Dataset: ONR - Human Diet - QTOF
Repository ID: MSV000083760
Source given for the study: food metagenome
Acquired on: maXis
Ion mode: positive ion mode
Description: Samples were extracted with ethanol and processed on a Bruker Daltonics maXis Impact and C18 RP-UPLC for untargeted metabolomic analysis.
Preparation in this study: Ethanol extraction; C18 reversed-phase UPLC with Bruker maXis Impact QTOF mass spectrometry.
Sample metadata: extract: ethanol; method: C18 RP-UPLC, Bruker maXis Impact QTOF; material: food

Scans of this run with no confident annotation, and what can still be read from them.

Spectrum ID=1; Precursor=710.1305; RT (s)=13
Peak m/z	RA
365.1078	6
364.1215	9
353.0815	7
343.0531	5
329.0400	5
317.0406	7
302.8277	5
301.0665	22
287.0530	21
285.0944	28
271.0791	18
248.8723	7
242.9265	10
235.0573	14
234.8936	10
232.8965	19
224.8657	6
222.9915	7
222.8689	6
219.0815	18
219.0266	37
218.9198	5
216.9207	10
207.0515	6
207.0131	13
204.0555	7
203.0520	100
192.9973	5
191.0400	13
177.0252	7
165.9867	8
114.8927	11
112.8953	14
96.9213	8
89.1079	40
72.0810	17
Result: Small ions: 89.1079 C4H13N2+, 72.0810 C4H10N+.

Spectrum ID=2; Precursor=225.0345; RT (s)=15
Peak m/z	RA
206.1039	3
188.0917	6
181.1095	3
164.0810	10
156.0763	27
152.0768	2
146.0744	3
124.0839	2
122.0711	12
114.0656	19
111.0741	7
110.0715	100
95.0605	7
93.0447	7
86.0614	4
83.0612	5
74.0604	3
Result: Small ions: 95.0605 C5H7N2+, 93.0447 C5H5N2+.

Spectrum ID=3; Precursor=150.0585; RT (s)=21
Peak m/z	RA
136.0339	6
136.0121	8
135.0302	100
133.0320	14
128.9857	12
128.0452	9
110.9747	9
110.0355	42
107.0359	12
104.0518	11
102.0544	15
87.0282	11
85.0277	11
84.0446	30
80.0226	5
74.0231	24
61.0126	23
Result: Fragment formulas: 102.0544 C4H8NO2+, 84.0446 C4H6NO+, 74.0231 C2H4NO2+. Ion formula C5H12NO2S+; adduct and structure open. Much of the strong signal is not assigned to this ion.

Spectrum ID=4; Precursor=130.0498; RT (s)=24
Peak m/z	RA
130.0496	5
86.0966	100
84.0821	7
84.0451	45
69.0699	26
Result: Ion formula C5H8NO3+; adduct and structure open. Much of the strong signal is not assigned to this ion.

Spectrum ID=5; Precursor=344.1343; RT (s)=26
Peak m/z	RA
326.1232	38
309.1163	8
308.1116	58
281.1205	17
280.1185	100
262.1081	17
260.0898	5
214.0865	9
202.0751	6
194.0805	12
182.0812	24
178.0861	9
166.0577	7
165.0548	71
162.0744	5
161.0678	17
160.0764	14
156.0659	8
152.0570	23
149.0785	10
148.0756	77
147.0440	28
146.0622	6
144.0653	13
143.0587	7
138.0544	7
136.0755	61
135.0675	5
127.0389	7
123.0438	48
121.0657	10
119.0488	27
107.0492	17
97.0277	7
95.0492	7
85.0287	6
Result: Main product ions: 280.1185 C14H18NO5+, 165.0548 C9H9O3+, 148.0756 C9H10NO+, 136.0755 C8H10NO+. Likely N-Fructosyl tyrosine, O=C(O)C(Cc1ccc(O)cc1)NCC1(O)OC(CO)C(O)C1O or a close isomer (C15H21NO8, [M+H]+). (p = 0.81).
Structure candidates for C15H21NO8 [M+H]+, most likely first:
N-(1-deoxy-fructopyranos-1-yl)-tyrosine betaine, O=C(O)C(Cc1ccc(O)cc1)NCC1(O)OCC(O)C(O)C1O, p=0.16
N-Fructosyl tyrosine, O=C(O)C(Cc1ccc(O)cc1)NCC1(O)OC(CO)C(O)C1O, p=0.16
O=C(O)C(Cc1ccc(O)cc1)NCC(=O)C(O)C(O)C(O)CO, p=0.04
other, p=0.64

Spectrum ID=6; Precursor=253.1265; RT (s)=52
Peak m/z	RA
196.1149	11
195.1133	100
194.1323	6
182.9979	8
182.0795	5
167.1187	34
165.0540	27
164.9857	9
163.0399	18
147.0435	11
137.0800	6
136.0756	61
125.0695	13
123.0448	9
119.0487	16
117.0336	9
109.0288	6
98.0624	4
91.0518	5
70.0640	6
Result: Small ions: 123.0448 C7H7O2+, 109.0288 C6H5O2+.

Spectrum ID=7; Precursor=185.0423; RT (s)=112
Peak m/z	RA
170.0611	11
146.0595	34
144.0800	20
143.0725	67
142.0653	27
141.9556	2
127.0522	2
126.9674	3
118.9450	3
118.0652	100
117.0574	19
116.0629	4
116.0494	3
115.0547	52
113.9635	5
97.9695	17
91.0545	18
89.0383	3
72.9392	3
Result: No annotation.

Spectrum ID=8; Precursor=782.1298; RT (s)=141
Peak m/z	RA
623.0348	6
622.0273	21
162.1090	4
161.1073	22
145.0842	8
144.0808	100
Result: Small ions: 161.1073 C10H13N2+, 144.0808 C10H10N+.

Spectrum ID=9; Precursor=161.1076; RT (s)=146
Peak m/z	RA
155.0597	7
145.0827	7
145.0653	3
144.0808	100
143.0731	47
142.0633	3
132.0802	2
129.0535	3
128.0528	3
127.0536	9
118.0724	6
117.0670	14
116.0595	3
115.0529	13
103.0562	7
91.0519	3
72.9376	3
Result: Likely Tryptamine, NCCc1c[nH]c2ccccc12 (C10H12N2, [M+H]+). Class: Indoles and derivatives. (p = 0.83).
Structure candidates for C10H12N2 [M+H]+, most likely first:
Tryptamine, NCCc1c[nH]c2ccccc12, p=0.83
other, p=0.17

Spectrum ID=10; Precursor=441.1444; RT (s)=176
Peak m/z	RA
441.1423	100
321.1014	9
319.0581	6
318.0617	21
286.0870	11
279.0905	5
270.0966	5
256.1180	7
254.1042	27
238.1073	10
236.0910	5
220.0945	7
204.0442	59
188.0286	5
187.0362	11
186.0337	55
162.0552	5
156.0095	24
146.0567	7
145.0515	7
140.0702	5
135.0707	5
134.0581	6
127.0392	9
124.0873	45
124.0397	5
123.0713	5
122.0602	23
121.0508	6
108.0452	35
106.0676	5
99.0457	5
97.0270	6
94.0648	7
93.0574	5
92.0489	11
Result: Main product ions: 124.0873 C6H10N3+, 108.0452 C6H6NO+. Likely Cc1cc(C)nc(NS(=O)(=O)c2ccc(NC3OC(CO)C(O)C(O)C3O)cc2)n1 (C18H24N4O7S, [M+H]+). (p = 0.73).
Structure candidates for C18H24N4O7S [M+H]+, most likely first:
Cc1cc(C)nc(NS(=O)(=O)c2ccc(NC3OC(CO)C(O)C(O)C3O)cc2)n1, p=0.73
other, p=0.27

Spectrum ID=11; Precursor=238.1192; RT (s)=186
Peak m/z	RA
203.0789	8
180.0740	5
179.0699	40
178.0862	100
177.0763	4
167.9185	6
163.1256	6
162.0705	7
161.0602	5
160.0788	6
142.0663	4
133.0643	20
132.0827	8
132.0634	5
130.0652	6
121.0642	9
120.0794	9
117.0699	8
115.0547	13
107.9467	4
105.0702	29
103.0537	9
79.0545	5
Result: Tentative formulas, best first: C11H16N3O3+ (60% of fragment height). Small ions: 130.0652 C9H8N+, 117.0699 C9H9+, 115.0547 C9H7+, 105.0702 C8H9+, 103.0537 C8H7+.

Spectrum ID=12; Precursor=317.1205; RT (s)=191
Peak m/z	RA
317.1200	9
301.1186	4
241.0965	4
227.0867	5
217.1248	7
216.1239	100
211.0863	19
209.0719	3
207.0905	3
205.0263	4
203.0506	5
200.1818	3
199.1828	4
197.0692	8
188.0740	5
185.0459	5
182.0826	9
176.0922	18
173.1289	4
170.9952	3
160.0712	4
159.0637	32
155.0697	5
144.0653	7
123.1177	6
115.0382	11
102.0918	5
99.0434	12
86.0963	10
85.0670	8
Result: Ion formula probably C12H22NaO8+. This scan alone may not settle the call. Much of the strong signal is not assigned to this ion.

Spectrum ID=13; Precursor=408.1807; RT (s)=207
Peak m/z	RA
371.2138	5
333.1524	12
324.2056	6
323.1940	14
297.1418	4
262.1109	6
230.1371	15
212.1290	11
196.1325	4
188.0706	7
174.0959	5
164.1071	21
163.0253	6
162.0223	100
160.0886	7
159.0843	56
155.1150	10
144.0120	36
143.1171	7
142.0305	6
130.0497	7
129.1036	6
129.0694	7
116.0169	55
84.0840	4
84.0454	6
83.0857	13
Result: Assigned ions: 162.0223 C5H8NO3S+, 159.0843 C8H15OS+, 116.0169 C4H6NOS+. Likely formula C16H29N3O7S ([M+H]+, ion C16H30N3O7S+). (p = 0.74)

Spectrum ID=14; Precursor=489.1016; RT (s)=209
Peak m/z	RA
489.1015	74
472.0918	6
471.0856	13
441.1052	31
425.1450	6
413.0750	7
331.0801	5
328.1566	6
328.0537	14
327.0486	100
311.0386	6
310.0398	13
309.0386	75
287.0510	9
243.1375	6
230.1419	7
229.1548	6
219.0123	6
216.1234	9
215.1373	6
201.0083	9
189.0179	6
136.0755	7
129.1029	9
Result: Fragment formulas: 327.0486 C15H12NaO7+, 311.0386 C11H12NaO9+. Ion formula probably C21H22NaO12+.

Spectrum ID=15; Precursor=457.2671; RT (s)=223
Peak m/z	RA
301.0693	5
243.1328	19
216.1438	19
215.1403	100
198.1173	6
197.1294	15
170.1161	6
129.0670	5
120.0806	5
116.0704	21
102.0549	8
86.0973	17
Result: Small ions: 116.0704 C5H10NO2+, 102.0549 C4H8NO2+.

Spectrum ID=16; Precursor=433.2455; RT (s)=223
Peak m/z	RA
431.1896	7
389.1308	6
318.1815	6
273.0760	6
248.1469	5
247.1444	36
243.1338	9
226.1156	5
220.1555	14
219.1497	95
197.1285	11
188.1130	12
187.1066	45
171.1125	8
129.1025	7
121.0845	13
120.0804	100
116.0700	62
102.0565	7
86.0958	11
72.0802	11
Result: Main product ions: 219.1497 C13H19N2O+, 120.0804 C8H10N+, 116.0700 C5H10NO2+. Likely CC(NC(=O)C(NC(=O)C(N)Cc1ccccc1)C(C)C)C(=O)N1CCCC1C(=O)O or a close isomer (C22H32N4O5, [M+H]+). (p = 0.76).
Structure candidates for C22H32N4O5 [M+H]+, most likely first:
CC(NC(=O)C(NC(=O)C(N)Cc1ccccc1)C(C)C)C(=O)N1CCCC1C(=O)O, p=0.76
other, p=0.24
